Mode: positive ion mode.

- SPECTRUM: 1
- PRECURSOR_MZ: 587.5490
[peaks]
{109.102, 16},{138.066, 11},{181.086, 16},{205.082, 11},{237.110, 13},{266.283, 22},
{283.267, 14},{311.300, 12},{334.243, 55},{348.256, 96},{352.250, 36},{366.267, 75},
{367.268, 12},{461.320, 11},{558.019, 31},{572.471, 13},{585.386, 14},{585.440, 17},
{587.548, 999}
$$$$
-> Composition C36H72N2NaO2+; not identified further. This ion alone may not settle the call. RT 9.6 min.

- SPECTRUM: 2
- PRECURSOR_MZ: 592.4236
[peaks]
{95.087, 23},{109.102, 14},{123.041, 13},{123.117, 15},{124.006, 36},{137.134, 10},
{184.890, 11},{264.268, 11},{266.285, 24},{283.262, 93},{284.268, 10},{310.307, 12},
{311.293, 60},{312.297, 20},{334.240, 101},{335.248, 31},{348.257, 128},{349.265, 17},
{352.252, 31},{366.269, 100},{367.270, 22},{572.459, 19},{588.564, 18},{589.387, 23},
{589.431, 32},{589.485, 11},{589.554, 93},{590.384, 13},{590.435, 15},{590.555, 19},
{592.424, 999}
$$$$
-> Fragments with one fitting formula: 123.117 C9H15+, 109.102 C8H13+. RT 9.7 min.

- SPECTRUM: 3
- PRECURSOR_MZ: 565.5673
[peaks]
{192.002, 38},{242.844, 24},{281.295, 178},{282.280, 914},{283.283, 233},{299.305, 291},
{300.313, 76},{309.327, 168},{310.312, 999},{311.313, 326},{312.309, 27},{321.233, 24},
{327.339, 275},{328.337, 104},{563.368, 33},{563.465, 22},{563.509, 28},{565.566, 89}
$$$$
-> Likely N-[2-(hexadecanoylamino)ethyl]octadecanamide, CCCCCCCCCCCCCCCCCC(=O)NCCNC(=O)CCCCCCCCCCCCCCC or a close isomer (C36H72N2O2, [M+H]+). Class: Fatty Acyls. (p = 0.73). RT 9.8 min.
Candidates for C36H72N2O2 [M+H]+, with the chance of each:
- N-[2-(hexadecanoylamino)ethyl]octadecanamide, CCCCCCCCCCCCCCCCCC(=O)NCCNC(=O)CCCCCCCCCCCCCCC 73%
- none of these 27%
Peaks:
- m/z 281.295 C18H37N2+
- m/z 282.280 C18H36NO+
- m/z 299.305 C18H39N2O+
- m/z 309.327 C20H41N2+
- m/z 310.312 C20H40NO+
- m/z 327.339 C20H43N2O+
- m/z 565.566 C36H73N2O2+ precursor

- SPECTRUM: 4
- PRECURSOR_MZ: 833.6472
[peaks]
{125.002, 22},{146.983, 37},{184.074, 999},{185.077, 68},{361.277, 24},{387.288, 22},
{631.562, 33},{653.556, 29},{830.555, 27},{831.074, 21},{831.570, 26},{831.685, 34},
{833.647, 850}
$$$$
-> Best ion formula, uncertain: C47H91N2NaO6P+. (p = 0.67). RT 9.8 min.

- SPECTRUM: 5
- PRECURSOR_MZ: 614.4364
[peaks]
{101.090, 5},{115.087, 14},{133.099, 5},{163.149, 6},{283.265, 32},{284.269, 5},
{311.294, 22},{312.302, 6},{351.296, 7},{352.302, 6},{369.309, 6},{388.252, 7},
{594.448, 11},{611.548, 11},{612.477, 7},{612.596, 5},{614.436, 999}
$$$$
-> Fragments with one fitting formula: 163.149 C12H19+, 115.087 C5H11N2O+. RT 9.8 min.

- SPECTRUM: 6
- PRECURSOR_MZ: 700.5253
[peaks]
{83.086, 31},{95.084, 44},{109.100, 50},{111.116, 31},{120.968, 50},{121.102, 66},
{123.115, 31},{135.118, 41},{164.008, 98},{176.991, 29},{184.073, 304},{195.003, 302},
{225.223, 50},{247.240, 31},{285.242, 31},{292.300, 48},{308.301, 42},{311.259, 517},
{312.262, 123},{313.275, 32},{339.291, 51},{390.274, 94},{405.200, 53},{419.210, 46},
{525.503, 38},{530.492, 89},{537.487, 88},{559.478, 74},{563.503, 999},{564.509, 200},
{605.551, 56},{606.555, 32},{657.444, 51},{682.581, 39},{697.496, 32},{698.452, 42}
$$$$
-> Tentatively the lipid PE O-34:3 (C39H74NO7P, [M+H]+). (p = 0.62). RT 9.8 min.
Peaks:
- m/z 95.084 C7H11+
- m/z 120.968 C2H2O4P+
- m/z 121.102 C9H13+
- m/z 184.073 C5H15NO4P+
- m/z 225.223 C15H29O+
- m/z 292.300 C20H38N+
- m/z 311.259 C19H35O3+
- m/z 339.291 C21H39O3+
- m/z 390.274 C20H41NO4P+
- m/z 530.492 C35H64NO2+
- m/z 537.487 C34H65O4+
- m/z 563.503 C36H67O4+
- m/z 605.551 C39H73O4+ loss of H2NO3P

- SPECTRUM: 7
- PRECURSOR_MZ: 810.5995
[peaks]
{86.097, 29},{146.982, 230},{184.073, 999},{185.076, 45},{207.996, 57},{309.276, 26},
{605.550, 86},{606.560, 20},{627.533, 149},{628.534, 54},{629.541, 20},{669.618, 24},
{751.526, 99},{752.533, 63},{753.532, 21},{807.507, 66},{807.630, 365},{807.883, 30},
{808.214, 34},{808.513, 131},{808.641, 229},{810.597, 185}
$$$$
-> Likely the lipid PC 38:4 (C46H84NO8P, [M+H]+). (p = 0.74). RT 9.9 min.
Peaks:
- m/z 184.073 C5H15NO4P+
- m/z 605.550 C39H73O4+
- m/z 627.533 C41H71O4+
- m/z 751.526 C43H76O8P+ loss of C3H9N
- m/z 810.597 C46H85NO8P+ precursor

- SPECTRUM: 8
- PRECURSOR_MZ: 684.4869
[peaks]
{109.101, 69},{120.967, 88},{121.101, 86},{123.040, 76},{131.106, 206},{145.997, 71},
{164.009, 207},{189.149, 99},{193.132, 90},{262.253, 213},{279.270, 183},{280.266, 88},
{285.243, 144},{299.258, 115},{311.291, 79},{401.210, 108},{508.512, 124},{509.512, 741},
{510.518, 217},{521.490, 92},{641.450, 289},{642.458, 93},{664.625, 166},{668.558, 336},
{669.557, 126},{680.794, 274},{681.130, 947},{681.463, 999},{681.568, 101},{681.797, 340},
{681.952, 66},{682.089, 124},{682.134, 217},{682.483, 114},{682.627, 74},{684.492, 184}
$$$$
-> Fragments with one fitting formula: 121.101 C9H13+, 109.101 C8H13+. RT 10.0 min.

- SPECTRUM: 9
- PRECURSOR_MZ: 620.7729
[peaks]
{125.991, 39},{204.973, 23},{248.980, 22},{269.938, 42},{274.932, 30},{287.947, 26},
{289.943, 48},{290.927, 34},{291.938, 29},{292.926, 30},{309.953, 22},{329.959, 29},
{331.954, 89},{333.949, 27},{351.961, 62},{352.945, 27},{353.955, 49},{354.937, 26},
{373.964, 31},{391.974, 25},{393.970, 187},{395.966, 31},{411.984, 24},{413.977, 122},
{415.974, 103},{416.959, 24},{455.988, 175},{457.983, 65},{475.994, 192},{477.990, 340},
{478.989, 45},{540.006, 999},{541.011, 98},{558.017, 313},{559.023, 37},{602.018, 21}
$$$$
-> Reads as inorganic or metal-containing ion. (p = 0.80). RT 10.2 min.

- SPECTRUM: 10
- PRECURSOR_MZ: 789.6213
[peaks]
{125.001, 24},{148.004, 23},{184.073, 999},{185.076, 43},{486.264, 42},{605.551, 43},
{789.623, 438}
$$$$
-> Tentatively the lipid PC 36:1 (C44H86NO8P, [M+H]+). What was isolated is the M+1 isotope of that ion. (p = 0.63). RT 10.2 min.

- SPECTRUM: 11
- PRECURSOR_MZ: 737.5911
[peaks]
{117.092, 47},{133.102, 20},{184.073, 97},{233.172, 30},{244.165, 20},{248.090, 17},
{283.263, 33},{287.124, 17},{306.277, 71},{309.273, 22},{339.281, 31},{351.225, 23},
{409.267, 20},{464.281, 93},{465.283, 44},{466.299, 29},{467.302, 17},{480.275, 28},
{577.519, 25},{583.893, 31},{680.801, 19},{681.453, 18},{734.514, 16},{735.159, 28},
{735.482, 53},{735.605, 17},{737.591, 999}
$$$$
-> Fragments with one fitting formula: 133.102 C10H13+, 117.092 C6H13O2+. RT 10.4 min.

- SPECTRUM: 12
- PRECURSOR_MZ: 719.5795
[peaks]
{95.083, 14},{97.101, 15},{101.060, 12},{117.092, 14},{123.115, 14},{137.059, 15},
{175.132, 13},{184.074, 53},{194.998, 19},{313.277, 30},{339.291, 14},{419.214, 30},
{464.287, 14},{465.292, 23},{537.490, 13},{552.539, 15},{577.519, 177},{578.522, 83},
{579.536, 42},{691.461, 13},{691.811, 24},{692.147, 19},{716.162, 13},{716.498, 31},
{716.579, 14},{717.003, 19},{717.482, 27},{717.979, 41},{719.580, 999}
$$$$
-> Fragments with one fitting formula: 117.092 C6H13O2+, 101.060 C5H9O2+, 97.101 C7H13+. RT 10.4 min.

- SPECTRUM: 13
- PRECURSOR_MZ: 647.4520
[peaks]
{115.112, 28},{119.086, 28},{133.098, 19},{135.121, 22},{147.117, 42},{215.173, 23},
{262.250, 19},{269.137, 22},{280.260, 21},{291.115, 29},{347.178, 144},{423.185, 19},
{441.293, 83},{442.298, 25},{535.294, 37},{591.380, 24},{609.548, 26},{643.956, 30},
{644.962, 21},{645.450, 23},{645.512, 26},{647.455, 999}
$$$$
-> Fragments with one fitting formula: 147.117 C11H15+, 119.086 C9H11+, 115.112 C7H15O+. RT 10.6 min.

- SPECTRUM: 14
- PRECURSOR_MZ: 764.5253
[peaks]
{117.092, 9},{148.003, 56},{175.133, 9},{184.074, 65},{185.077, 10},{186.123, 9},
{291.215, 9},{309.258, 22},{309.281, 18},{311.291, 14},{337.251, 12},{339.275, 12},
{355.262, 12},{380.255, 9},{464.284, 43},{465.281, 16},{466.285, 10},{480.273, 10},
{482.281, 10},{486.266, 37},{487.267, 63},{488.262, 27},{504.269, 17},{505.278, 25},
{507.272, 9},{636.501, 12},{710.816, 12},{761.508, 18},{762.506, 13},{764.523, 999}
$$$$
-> Best ion formula, uncertain: C43H75NO8P+. RT 10.6 min.

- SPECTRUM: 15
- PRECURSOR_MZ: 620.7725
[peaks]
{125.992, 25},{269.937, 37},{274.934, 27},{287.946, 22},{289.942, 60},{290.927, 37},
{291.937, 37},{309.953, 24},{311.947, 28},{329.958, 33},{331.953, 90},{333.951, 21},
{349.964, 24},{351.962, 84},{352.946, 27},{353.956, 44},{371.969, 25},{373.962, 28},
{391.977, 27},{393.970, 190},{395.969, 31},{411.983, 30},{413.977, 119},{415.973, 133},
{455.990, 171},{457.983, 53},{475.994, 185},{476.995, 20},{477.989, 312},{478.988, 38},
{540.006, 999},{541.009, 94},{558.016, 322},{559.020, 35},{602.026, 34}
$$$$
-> Reads as inorganic or metal-containing ion. (p = 0.80). RT 10.7 min.

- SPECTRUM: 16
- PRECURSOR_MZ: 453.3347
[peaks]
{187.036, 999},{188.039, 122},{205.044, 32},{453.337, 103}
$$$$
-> Best ion formula, uncertain: C28H46NaO3+. (p = 0.58). RT 10.7 min.
Candidates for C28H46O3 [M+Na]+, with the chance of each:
- Cc1c(O)cc2c(c1C=O)OC(C)(CCCC(C)CCCC(C)CCCC(C)C)CC2 11%
- Cc1cc(O)c(C=O)c2c1OC(C)(CCCC(C)CCCC(C)CCCC(C)C)CC2 10%
- CC(=O)c1c(O)ccc2c1OC(C)(CCCC(C)CCCC(C)CCCC(C)C)CC2 6%
- CC(=O)c1cc2c(cc1O)OC(C)(CCCC(C)CCCC(C)CCCC(C)C)CC2 4%
- none of these 69%
Peaks:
- m/z 187.036 C9H8NaO3+
- m/z 453.337 C28H46NaO3+ precursor

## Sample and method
Source: Homo sapiens
Instrument: maXis
Study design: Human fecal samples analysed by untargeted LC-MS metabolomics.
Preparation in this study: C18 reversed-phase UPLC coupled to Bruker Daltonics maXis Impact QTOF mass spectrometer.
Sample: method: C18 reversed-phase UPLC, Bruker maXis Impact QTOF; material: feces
Title: ONR - Human- QTOF
Keywords: human, fecal
